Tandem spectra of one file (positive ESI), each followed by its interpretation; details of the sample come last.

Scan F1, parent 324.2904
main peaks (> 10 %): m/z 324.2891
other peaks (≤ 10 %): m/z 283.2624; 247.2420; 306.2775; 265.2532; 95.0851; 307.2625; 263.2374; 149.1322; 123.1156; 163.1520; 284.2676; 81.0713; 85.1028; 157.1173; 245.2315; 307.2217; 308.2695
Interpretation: Composition C20H38NO2+; not identified further. Retention 384 s.

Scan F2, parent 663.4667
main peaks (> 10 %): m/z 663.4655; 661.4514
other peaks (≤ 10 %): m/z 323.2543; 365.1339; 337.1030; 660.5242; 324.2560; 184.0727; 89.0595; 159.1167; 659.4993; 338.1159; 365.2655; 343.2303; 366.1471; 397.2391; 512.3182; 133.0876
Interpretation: Ion formula probably C33H68NaO11+. Another ion of the same compound would help confirm this. Retention 384 s.

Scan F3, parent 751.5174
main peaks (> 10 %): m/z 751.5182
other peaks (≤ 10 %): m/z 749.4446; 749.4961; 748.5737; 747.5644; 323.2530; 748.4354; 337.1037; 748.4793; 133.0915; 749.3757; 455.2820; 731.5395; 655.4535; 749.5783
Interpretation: Ion formula probably C37H76NaO13+. Another ion of the same compound would help confirm this. Retention 385 s.

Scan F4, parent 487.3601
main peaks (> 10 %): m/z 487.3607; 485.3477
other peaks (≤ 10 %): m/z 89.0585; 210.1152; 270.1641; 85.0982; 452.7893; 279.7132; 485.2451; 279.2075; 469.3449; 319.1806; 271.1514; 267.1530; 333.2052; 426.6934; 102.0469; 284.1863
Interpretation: Ion formula probably C25H52NaO7+. Another ion of the same compound would help confirm this. Retention 385 s.

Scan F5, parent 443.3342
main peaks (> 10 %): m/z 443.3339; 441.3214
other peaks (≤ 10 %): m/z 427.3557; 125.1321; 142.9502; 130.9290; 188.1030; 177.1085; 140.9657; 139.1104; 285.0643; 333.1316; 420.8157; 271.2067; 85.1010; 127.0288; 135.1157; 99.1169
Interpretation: Ion formula probably C23H48NaO6+. Another ion of the same compound would help confirm this. Retention 385 s.

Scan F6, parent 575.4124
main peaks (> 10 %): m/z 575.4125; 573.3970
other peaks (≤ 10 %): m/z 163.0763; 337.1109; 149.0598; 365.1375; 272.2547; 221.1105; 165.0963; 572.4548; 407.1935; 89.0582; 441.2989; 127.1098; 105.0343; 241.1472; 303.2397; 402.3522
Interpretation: Ion formula probably C29H60NaO9+. Another ion of the same compound would help confirm this. Retention 385 s.

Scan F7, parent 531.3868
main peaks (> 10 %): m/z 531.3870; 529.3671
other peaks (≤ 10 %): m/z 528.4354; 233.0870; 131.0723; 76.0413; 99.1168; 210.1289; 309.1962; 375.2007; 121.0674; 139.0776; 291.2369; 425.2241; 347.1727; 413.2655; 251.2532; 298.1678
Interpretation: Ion formula probably C27H56NaO8+. Another ion of the same compound would help confirm this. Retention 386 s.

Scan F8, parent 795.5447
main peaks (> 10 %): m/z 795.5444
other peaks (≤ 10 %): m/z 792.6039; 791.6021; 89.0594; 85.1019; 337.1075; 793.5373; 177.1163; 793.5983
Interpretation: Ion formula probably C39H80NaO14+. Another ion of the same compound would help confirm this. Retention 387 s.

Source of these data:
Organism: Homo sapiens
Mass spectrometer: maXis
Material: feces
Dataset: Danone fermentation study
Tags: fecal, fermentation, fermented foods
Accession: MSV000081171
